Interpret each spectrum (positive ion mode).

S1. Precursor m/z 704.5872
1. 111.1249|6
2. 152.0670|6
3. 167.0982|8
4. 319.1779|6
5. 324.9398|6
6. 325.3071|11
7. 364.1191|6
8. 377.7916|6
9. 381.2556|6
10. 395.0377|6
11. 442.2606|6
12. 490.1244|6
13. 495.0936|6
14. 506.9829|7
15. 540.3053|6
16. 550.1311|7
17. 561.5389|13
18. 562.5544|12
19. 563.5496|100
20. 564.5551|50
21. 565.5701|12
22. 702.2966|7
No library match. Candidate ion formulas, none certain: C43H78NO6+ 0.11. RT 1233 s.

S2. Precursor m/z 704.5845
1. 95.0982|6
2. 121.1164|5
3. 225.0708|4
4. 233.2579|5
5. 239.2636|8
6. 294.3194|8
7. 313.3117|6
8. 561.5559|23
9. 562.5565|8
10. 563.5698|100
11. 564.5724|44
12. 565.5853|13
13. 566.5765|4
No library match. Candidate ion formulas, none certain: C43H78NO6+ 0.29. Neutral losses: C2H8NO4P to 563.5698. RT 1170 s.

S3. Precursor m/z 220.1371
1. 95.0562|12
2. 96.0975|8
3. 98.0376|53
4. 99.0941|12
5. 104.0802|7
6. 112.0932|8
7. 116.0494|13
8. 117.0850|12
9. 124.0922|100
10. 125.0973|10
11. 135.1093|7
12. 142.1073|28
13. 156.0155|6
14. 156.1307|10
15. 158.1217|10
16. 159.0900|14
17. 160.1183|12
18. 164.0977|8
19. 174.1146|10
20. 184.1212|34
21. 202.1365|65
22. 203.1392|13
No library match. No formula scored well. Low-mass fragments fit 104.0802 C3H10N3O+. RT 508 s.

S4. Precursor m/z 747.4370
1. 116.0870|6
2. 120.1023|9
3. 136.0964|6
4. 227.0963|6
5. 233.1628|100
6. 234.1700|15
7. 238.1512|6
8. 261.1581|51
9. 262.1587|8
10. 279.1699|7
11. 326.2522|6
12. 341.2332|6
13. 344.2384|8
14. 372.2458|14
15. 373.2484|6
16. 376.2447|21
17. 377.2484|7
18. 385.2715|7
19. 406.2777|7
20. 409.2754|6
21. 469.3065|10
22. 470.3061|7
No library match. No formula scored well. Low-mass fragments fit 136.0964 C5H14NO3+, 120.1023 C5H14NO2+. RT 581 s.

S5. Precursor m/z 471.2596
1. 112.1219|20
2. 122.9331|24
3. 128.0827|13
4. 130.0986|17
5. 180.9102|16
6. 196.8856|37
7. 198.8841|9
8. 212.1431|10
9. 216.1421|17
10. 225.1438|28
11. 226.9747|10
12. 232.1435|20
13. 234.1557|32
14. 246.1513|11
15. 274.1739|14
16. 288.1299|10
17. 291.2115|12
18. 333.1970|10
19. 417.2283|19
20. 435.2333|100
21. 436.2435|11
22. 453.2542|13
Ion formula probably C24H39O9+. RT 67 s.

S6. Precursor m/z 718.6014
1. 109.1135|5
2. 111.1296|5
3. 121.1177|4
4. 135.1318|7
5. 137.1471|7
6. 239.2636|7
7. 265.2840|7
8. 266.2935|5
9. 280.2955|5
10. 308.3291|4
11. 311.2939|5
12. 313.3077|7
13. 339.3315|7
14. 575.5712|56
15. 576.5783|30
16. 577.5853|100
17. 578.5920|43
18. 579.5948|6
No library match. Candidate ion formulas, none certain: C44H80NO6+ 0.28. Neutral losses: C2H8NO4P to 577.5853. RT 1171 s.

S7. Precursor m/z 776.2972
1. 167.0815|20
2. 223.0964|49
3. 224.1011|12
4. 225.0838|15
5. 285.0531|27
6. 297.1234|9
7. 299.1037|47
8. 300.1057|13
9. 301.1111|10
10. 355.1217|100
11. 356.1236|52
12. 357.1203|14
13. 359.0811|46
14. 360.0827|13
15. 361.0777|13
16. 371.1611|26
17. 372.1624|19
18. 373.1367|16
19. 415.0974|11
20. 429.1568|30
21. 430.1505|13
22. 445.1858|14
Likely siloxane background ion. This scan alone may not settle the call. (p = 0.70). RT 760 s.

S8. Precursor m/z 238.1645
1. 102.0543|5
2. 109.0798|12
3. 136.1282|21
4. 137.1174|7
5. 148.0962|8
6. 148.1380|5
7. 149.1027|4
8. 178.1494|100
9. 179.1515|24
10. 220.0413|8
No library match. No formula scored well. Low-mass fragments fit 148.0962 C6H14NO3+. RT 631 s.

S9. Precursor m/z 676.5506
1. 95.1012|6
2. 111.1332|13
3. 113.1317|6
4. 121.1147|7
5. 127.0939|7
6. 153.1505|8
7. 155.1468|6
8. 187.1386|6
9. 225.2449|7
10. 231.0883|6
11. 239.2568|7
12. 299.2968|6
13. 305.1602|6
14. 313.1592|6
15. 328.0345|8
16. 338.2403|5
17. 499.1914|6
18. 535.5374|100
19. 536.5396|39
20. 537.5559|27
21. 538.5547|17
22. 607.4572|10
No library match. Candidate ion formulas, none certain: C41H74NO6+ 0.46. Low-mass fragments fit 113.1317 C8H17+. RT 1174 s.

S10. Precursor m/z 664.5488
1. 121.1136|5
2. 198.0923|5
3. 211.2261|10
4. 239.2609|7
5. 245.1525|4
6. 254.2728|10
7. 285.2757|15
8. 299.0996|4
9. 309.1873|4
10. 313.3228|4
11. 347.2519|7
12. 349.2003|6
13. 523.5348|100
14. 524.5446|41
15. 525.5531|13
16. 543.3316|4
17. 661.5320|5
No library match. Candidate ion formulas, none certain: C35H74N3O8+ 0.09. Neutral losses: C2H8NO4P to 523.5348. RT 1176 s.

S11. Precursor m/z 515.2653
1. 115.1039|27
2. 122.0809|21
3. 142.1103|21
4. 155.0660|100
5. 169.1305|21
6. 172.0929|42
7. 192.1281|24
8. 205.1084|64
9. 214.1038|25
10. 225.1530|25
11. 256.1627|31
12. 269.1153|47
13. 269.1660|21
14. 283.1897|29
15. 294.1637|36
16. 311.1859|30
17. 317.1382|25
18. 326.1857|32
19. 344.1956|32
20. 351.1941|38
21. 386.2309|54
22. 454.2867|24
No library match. No formula scored well. Low-mass fragments fit 122.0809 C4H12NO3+. RT 171 s.

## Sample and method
Organism listed for the study: Colostethus panamansis
Mass spectrometer: maXis
Study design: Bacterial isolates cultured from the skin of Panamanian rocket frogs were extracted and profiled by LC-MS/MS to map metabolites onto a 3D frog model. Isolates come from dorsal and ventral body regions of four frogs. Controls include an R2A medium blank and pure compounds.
Sample metadata: medium: R2A broth; extract: ethyl acetate; setting: dorsal skin
Project: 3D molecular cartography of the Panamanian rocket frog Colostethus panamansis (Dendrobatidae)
